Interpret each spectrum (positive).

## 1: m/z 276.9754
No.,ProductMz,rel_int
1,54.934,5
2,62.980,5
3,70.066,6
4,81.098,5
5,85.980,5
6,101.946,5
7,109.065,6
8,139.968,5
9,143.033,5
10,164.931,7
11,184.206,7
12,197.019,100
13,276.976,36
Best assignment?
Mass differences fit SO3 to 197.019. Small ions: 70.066 C4H8N+. RT 1.0 min.

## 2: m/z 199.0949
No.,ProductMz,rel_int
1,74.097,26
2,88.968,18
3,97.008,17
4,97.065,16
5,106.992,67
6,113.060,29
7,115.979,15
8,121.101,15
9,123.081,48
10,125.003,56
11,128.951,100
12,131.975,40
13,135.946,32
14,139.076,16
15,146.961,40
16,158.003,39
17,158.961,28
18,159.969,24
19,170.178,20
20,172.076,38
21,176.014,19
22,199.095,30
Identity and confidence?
Tentative composition C8H16NaO4+. This ion alone may not settle the call. Some main peaks are unassigned, so the spectrum may be mixed. RT 3.0 min.

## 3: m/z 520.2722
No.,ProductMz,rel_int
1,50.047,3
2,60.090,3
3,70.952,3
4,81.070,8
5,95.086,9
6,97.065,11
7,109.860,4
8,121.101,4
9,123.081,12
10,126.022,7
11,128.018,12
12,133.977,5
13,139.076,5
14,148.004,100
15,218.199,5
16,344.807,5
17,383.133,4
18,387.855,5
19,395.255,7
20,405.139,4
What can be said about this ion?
Tentative composition C26H43NNaO6S+. A better scan would help confirm this. Confidence 0.82. RT 3.5 min.
Peak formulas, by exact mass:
m/z 81.070 C6H9+
m/z 95.086 C7H11+
m/z 97.065 C6H9O+
m/z 121.101 C9H13+
m/z 123.081 C8H11O+
m/z 126.022 C2H8NO3S+
m/z 139.076 C8H11O2+
m/z 395.255 C24H36NaO3+ (C2H7NO3S lost)

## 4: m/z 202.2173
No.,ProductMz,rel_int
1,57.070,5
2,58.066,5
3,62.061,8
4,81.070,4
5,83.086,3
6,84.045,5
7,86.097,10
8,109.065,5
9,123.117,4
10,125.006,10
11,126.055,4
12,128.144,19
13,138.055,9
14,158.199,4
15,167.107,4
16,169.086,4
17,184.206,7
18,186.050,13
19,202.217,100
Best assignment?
Tentative composition C12H28NO+. RT 3.8 min.

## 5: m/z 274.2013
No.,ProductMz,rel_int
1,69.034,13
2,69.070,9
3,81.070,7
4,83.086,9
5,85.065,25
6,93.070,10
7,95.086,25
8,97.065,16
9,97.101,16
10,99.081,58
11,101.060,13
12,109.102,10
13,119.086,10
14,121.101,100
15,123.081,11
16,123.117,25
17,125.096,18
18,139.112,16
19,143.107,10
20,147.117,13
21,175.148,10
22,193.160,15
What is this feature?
C14H28NO4+; most likely C14H24O4 as [M+NH4]+. No structure assigned. Confidence 0.83. RT 4.0 min.
Peak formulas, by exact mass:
m/z 69.034 C4H5O+
m/z 69.070 C5H9+
m/z 81.070 C6H9+ (C8H19NO4 lost)
m/z 83.086 C6H11+ (C8H17NO4 lost)
m/z 85.065 C5H9O+ (C9H19NO3 lost)
m/z 93.070 C7H9+ (C7H19NO4 lost)
m/z 95.086 C7H11+ (C7H17NO4 lost)
m/z 97.065 C6H9O+ (C8H19NO3 lost)
m/z 97.101 C7H13+ (C7H15NO4 lost)
m/z 99.081 C6H11O+ (C8H17NO3 lost)
m/z 101.060 C5H9O2+ (C9H19NO2 lost)
m/z 109.102 C8H13+ (C6H15NO4 lost)
m/z 119.086 C9H11+ (C5H17NO4 lost)
m/z 121.101 C9H13+ (C5H15NO4 lost)
m/z 123.081 C8H11O+ (C6H17NO3 lost)
m/z 123.117 C9H15+ (C5H13NO4 lost)
m/z 125.096 C8H13O+ (C6H15NO3 lost)
m/z 139.112 C9H15O+ (C5H13NO3 lost)
m/z 143.107 C8H15O2+ (C6H13NO2 lost)
m/z 147.117 C11H15+ (C3H13NO4 lost)
m/z 175.148 C13H19+ (CH9NO4 lost)
m/z 193.160 C13H21O+ (CH7NO3 lost)

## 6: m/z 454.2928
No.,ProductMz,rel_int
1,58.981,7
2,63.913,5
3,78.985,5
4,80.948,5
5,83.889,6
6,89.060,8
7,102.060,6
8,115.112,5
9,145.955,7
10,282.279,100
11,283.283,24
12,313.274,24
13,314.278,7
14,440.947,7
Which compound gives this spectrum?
Probably LPE 16:0, C21H44NO7P, as [M+H]+. A better scan would help confirm this. Confidence 0.76. RT 5.2 min.
Peak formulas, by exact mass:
m/z 89.060 C4H9O2+
m/z 115.112 C7H15O+
m/z 282.279 C18H36NO+ (C3H9O6P lost)
m/z 313.274 C19H37O3+ (C2H8NO4P lost)

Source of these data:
Source: Mus musculus
Acquired on: Q Exactive
This injection: material: feces; treatment: mono-colonized with Enterococcus faecalis
Dataset: Mono-Colonized GF Reporter Mice
Tags: Germ-free, Mouse
